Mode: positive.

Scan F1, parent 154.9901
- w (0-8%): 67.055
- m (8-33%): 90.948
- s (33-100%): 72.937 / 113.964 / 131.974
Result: Reads as inorganic or metal-containing ion. Retention 5.9 min.

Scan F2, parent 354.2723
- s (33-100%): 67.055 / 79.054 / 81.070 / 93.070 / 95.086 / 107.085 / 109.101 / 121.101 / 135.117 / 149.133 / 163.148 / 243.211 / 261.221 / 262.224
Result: Fragments with one fitting formula: 149.133 C11H17+, 135.117 C10H15+, 121.101 C9H13+, 109.101 C8H13+, 107.085 C8H11+, 95.086 C7H11+, 93.070 C7H9+, 81.070 C6H9+, 79.054 C6H7+, 67.055 C5H7+. Retention 5.9 min.

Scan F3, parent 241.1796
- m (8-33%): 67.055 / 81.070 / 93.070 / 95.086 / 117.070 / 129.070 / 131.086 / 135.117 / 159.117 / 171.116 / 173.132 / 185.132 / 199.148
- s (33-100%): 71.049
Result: Best ion formula, uncertain: C14H25O3+. Retention 5.8 min.
Peaks: m/z 173.132 C13H17+ loss of CH8O3; m/z 171.116 C13H15+ loss of CH10O3; m/z 159.117 C12H15+ loss of C2H10O3; m/z 135.117 C10H15+; m/z 131.086 C10H11+; m/z 129.070 C10H9+; m/z 117.070 C9H9+; m/z 95.086 C7H11+; m/z 93.070 C7H9+; m/z 81.070 C6H9+; m/z 71.049 C4H7O+; m/z 67.055 C5H7+

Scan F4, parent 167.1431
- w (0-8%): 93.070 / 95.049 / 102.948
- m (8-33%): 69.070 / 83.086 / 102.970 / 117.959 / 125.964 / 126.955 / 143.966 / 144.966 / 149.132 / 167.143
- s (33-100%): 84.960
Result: Ion formula C11H19O+; adduct and structure open. Some main peaks are unassigned, so the spectrum may be mixed. Retention 5.7 min.

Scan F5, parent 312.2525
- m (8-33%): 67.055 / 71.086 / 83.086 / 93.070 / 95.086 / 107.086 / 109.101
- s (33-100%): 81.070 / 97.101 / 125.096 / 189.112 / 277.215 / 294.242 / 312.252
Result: Best ion formula, uncertain: C18H34NO3+. Retention 5.6 min.
Peaks: m/z 312.252 C18H34NO3+ (precursor); m/z 294.242 C18H32NO2+ loss of H2O; m/z 277.215 C18H29O2+ loss of H2O + NH3; m/z 125.096 C8H13O+; m/z 109.101 C8H13+; m/z 107.086 C8H11+; m/z 97.101 C7H13+; m/z 95.086 C7H11+; m/z 93.070 C7H9+; m/z 83.086 C6H11+; m/z 81.070 C6H9+; m/z 71.086 C5H11+; m/z 67.055 C5H7+

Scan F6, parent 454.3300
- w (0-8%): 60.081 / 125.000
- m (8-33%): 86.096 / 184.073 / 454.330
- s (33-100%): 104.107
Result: Likely the lipid LPC O-14:0 (C22H48NO6P, [M+H]+). Retention 5.7 min.
Peaks: m/z 454.330 C22H49NO6P+ (precursor); m/z 184.073 C5H15NO4P+; m/z 125.000 C2H6O4P+; m/z 104.107 C5H14NO+; m/z 86.096 C5H12N+

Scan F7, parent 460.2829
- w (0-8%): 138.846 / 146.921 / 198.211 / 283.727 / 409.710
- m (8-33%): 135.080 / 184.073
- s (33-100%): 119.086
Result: Fragments with one fitting formula: 135.080 C9H11O+, 119.086 C9H11+. Retention 6.0 min.

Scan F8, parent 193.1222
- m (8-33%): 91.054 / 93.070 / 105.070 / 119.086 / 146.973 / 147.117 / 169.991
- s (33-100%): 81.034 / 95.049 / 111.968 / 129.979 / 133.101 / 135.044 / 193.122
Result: Ion formula C12H17O2+; adduct and structure open. Retention 6.0 min.
Peaks: m/z 193.122 C12H17O2+ (precursor); m/z 147.117 C11H15+ loss of CH2O2; m/z 135.044 C8H7O2+ loss of C4H10; m/z 133.101 C10H13+ loss of C2H4O2; m/z 119.086 C9H11+ loss of C3H6O2; m/z 105.070 C8H9+ loss of C4H8O2; m/z 95.049 C6H7O+ loss of C6H10O; m/z 93.070 C7H9+; m/z 91.054 C7H7+; m/z 81.034 C5H5O+

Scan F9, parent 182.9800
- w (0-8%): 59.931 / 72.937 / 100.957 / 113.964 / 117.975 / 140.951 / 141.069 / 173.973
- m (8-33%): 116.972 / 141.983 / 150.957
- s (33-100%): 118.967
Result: Reads as inorganic or metal-containing ion. Retention 5.6 min.

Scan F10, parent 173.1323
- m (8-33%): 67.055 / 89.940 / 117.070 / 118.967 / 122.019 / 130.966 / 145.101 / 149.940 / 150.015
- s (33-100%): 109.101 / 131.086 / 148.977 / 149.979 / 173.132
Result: Ion formula C13H17+; adduct and structure open. This scan alone may not settle the call. Retention 5.9 min.

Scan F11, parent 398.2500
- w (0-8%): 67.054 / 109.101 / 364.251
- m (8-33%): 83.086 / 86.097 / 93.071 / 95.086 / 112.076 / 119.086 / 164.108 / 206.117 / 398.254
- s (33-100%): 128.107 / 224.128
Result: Fragments with one fitting formula: 128.107 C7H14NO+, 119.086 C9H11+, 112.076 C6H10NO+, 109.101 C8H13+, 95.086 C7H11+, 86.097 C5H12N+, 83.086 C6H11+, 67.054 C5H7+. Retention 5.6 min.

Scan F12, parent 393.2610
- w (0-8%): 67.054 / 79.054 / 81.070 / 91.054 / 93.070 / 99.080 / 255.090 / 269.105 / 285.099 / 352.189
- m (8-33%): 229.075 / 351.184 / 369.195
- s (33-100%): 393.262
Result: Best ion formula, uncertain: C21H38NaO5+. Another ion of the same compound would help confirm this. Retention 5.7 min.

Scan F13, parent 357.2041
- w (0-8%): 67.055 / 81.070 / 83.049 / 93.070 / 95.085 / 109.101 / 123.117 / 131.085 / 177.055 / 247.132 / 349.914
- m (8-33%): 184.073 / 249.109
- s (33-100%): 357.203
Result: Fragments with one fitting formula: 131.085 C10H11+, 123.117 C9H15+, 109.101 C8H13+, 95.085 C7H11+, 93.070 C7H9+, 83.049 C5H7O+, 81.070 C6H9+, 67.055 C5H7+. Retention 6.0 min.

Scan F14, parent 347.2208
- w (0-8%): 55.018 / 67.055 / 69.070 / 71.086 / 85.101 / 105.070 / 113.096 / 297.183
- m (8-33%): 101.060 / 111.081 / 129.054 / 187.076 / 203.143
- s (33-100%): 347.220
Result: Best ion formula, uncertain: C21H31O4+. This scan alone may not settle the call. Retention 6.0 min.
Peaks: m/z 347.220 C21H31O4+ (precursor); m/z 203.143 C14H19O+; m/z 187.076 C12H11O2+; m/z 129.054 C6H9O3+; m/z 113.096 C7H13O+; m/z 111.081 C7H11O+; m/z 105.070 C8H9+; m/z 101.060 C5H9O2+; m/z 85.101 C6H13+; m/z 71.086 C5H11+; m/z 69.070 C5H9+; m/z 67.055 C5H7+; m/z 55.018 C3H3O+
Possible structures for C21H32O5 [M+H-H2O]+ (probability): 0.14 CCCCCC(=O)C=CC1C(O)CC(=O)C1CC=CCCCC(=O)OC; 0.86 not listed

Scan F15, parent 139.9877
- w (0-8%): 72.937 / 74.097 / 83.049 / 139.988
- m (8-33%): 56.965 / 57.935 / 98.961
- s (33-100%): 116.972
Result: Reads as inorganic or metal-containing ion. Retention 5.8 min.

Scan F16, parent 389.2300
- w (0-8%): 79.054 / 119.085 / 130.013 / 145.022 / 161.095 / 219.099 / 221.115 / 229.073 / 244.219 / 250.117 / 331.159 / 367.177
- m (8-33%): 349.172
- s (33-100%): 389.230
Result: Ion formula C21H34NaO5+; adduct and structure open. This scan alone may not settle the call. Retention 5.8 min.

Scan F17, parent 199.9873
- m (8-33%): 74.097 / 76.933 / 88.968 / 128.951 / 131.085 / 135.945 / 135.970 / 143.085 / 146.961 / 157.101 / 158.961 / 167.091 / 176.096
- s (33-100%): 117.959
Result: Reads as inorganic or metal-containing ion. Retention 5.6 min.

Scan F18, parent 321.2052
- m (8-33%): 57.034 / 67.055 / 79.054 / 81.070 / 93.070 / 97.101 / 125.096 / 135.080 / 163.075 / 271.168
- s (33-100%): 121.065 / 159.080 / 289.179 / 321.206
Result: Tentatively the lipid FA 18:5;O2 methyl ester (C19H28O4, [M+H]+). Retention 5.7 min.
Peaks: m/z 321.206 C19H29O4+ (precursor); m/z 289.179 C18H25O3+ loss of CH4O; m/z 271.168 C18H23O2+ loss of CH6O2; m/z 163.075 C10H11O2+; m/z 159.080 C11H11O+; m/z 135.080 C9H11O+; m/z 125.096 C8H13O+; m/z 121.065 C8H9O+; m/z 97.101 C7H13+; m/z 93.070 C7H9+; m/z 81.070 C6H9+; m/z 79.054 C6H7+; m/z 67.055 C5H7+; m/z 57.034 C3H5O+

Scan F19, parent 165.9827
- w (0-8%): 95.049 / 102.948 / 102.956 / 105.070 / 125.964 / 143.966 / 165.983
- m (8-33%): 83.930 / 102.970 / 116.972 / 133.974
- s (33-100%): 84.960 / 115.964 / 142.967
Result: Reads as inorganic or metal-containing ion. Retention 5.8 min.

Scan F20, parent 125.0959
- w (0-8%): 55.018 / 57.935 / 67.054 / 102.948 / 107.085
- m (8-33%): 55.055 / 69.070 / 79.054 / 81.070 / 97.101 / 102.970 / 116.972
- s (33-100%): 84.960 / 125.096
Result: Ion formula C8H13O+; adduct and structure open. Some main peaks are unassigned, so the spectrum may be mixed. Retention 5.6 min.

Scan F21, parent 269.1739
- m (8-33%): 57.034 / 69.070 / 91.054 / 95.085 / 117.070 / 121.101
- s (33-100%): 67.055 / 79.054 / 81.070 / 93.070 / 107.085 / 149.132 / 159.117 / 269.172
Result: Candidate ion formulas, none certain: C15H25O4+ (score 0.70, explains 96%). Under C15H25O4+: fragment formulas: 159.117 C12H15+, 149.132 C11H17+, 121.101 C9H13+, 117.070 C9H9+, 107.085 C8H11+, 95.085 C7H11+, 93.070 C7H9+, 91.054 C7H7+, 81.070 C6H9+, 79.054 C6H7+, 69.070 C5H9+, 67.055 C5H7+, 57.034 C3H5O+. Retention 5.6 min.

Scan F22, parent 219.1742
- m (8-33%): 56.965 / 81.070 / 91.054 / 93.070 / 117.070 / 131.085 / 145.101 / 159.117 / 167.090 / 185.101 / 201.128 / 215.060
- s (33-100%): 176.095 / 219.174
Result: Ion formula C15H23O+; adduct and structure open. Retention 5.7 min.
Peaks: m/z 219.174 C15H23O+ (precursor); m/z 159.117 C12H15+ loss of C3H8O; m/z 145.101 C11H13+ loss of C4H10O; m/z 131.085 C10H11+ loss of C5H12O; m/z 117.070 C9H9+; m/z 93.070 C7H9+; m/z 91.054 C7H7+; m/z 81.070 C6H9+

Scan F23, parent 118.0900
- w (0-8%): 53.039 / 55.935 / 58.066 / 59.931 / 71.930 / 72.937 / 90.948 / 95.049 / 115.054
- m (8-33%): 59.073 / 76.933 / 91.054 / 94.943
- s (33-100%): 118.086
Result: Unknown. Retention 5.7 min.

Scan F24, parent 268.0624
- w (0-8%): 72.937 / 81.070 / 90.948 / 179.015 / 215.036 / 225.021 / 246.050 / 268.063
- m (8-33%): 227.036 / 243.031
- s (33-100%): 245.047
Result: Probably not a sample metabolite as such: iron adduct ion, FeC11H18NO3+. Retention 5.7 min.

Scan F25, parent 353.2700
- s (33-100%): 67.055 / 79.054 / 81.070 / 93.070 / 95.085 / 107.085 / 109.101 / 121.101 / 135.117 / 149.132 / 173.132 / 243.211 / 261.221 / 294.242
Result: Tentatively the lipid MG 18:3 (C21H36O4, [M+H]+). Retention 5.6 min.
Peaks: m/z 261.221 C18H29O+ loss of C3H8O3; m/z 243.211 C18H27+; m/z 173.132 C13H17+; m/z 149.132 C11H17+; m/z 135.117 C10H15+; m/z 121.101 C9H13+; m/z 109.101 C8H13+; m/z 107.085 C8H11+; m/z 95.085 C7H11+; m/z 93.070 C7H9+; m/z 81.070 C6H9+; m/z 79.054 C6H7+; m/z 67.055 C5H7+

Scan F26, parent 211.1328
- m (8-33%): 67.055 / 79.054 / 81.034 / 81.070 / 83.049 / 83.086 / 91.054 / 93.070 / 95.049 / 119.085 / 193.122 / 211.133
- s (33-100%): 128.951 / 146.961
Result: C12H19O3+; most likely C12H18O3 as [M+H]+. No structure assigned. Retention 5.9 min.
Peaks: m/z 211.133 C12H19O3+ (precursor); m/z 193.122 C12H17O2+ loss of H2O; m/z 119.085 C9H11+ loss of C3H8O3; m/z 95.049 C6H7O+; m/z 93.070 C7H9+; m/z 91.054 C7H7+; m/z 83.086 C6H11+; m/z 83.049 C5H7O+; m/z 81.070 C6H9+; m/z 81.034 C5H5O+; m/z 79.054 C6H7+; m/z 67.055 C5H7+
Possible structures for C12H18O3 [M+H]+ (probability): 0.43 2-furan-octanoic acid, O=C(O)CCCCCCCc1ccco1; 0.57 not listed

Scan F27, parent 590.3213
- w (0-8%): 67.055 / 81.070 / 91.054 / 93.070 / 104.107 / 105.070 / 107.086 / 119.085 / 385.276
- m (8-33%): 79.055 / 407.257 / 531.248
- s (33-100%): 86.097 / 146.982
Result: Tentatively the lipid LPC 22:6 (C30H50NO7P, [M+Na]+). Retention 5.9 min.
Peaks: m/z 531.248 C27H41NaO7P+ loss of C3H9N; m/z 407.257 C27H35O3+; m/z 146.982 C2H5NaO4P+; m/z 119.085 C9H11+; m/z 107.086 C8H11+; m/z 105.070 C8H9+; m/z 104.107 C5H14NO+; m/z 93.070 C7H9+; m/z 91.054 C7H7+; m/z 86.097 C5H12N+; m/z 81.070 C6H9+; m/z 79.055 C6H7+; m/z 67.055 C5H7+

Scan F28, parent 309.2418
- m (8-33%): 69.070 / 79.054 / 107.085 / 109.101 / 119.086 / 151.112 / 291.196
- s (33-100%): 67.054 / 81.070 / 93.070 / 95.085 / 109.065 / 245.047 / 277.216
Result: Best ion formula, uncertain: C19H33O3+. Retention 5.6 min.
Peaks: m/z 277.216 C18H29O2+ loss of CH4O; m/z 151.112 C10H15O+; m/z 119.086 C9H11+; m/z 109.101 C8H13+; m/z 109.065 C7H9O+; m/z 107.085 C8H11+; m/z 95.085 C7H11+; m/z 93.070 C7H9+; m/z 81.070 C6H9+; m/z 79.054 C6H7+; m/z 69.070 C5H9+; m/z 67.054 C5H7+

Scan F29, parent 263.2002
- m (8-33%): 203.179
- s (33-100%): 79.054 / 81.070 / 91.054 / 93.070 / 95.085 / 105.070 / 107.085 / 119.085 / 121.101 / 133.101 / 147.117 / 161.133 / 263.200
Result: Tentatively the lipid FA 17:3;O (C17H28O3, [M+H-H2O]+). Retention 5.7 min.
Peaks: m/z 263.200 C17H27O2+ (precursor); m/z 203.179 C15H23+ loss of C2H4O2; m/z 161.133 C12H17+; m/z 147.117 C11H15+; m/z 133.101 C10H13+; m/z 121.101 C9H13+; m/z 119.085 C9H11+; m/z 107.085 C8H11+; m/z 105.070 C8H9+; m/z 95.085 C7H11+; m/z 93.070 C7H9+; m/z 91.054 C7H7+; m/z 81.070 C6H9+; m/z 79.054 C6H7+

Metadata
Source: Mus musculus
Acquired on: Q Exactive
Preparation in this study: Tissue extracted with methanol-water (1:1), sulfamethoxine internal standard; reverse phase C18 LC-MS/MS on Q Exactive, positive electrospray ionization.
This injection: extract: methanol-water (1:1); sex: female; method: C18 reverse phase, positive ESI, Q Exactive; material: kidney
Study: ABX 3D Mouse Plates 17-21
